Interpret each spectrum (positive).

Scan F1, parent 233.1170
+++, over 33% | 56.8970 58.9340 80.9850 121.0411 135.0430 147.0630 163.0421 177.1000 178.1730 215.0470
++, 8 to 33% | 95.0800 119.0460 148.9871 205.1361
Formula: undetermined. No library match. tR 48.2 min.

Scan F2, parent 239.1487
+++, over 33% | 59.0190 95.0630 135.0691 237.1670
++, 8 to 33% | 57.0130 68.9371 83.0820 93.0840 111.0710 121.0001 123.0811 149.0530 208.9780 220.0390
Formula: undetermined. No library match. tR 48.2 min.

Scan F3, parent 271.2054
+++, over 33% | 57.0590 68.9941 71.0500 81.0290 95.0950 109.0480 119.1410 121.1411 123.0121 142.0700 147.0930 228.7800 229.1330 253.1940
Neutral losses: H2O to 253.1940. Formula: undetermined. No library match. tR 48.3 min.

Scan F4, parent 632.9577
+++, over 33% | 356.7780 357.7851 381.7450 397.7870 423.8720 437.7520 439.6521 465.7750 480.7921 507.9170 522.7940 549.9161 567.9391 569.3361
Likely inorganic or metal-containing ion. tR 48.3 min.

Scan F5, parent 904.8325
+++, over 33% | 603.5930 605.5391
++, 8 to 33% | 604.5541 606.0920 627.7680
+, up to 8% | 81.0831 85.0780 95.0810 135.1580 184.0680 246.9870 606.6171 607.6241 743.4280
The ion is C57H110NO6+. tR 48.3 min.

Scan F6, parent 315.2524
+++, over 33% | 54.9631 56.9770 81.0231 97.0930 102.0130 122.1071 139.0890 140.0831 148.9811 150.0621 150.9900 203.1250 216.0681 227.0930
Formula: undetermined. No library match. tR 48.3 min.

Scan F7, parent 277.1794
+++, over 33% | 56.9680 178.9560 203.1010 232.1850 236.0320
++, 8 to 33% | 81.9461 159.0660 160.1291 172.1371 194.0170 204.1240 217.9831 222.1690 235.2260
Best ion formula, uncertain: C17H25O3+. This ion alone may not settle the call. Some main peaks are unassigned, so the spectrum may be mixed. tR 48.3 min.

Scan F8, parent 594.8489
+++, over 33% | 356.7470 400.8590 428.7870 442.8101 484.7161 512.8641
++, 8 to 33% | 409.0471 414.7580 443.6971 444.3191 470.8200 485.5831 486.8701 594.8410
Likely inorganic or metal-containing ion. tR 48.3 min.

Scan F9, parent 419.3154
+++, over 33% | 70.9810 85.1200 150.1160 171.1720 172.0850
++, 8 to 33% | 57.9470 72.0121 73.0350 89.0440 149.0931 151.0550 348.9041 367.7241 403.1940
Best ion formula, uncertain: C26H43O4+. Some main peaks are unassigned, so the spectrum may be mixed. tR 48.3 min.

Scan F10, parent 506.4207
+++, over 33% | 88.1111 [C5H14N+]
++, 8 to 33% | 102.0741
+, up to 8% | 133.0361 306.1090 380.2640 411.9220 488.5410
Best ion formula, uncertain: C31H56NO4+. tR 48.4 min.

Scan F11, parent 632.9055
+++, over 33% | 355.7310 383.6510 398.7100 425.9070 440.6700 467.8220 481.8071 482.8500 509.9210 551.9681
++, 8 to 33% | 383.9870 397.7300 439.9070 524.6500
Likely inorganic or metal-containing ion. tR 48.4 min.

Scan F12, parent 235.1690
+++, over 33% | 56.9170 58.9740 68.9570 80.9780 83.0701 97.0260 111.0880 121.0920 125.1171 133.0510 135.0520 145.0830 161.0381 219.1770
Best ion formula, uncertain: C15H23O2+. Some main peaks are unassigned, so the spectrum may be mixed. tR 48.4 min.

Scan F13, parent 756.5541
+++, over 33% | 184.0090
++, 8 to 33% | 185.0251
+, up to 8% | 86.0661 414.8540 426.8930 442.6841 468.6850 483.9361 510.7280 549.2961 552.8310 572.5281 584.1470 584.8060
Best ion formula, uncertain: C42H79NO8P+. tR 48.4 min.

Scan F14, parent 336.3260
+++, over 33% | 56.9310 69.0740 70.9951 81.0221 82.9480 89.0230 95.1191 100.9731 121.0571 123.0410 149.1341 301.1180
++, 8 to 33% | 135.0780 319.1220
Formula: undetermined. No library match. tR 48.4 min.

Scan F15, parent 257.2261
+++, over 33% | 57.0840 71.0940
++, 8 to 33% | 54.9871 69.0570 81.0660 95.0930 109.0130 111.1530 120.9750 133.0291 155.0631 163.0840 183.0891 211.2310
Formula: undetermined. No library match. tR 48.4 min.

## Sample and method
Source: Homo sapiens
MS platform: Orbitrap Eclipse
Preparation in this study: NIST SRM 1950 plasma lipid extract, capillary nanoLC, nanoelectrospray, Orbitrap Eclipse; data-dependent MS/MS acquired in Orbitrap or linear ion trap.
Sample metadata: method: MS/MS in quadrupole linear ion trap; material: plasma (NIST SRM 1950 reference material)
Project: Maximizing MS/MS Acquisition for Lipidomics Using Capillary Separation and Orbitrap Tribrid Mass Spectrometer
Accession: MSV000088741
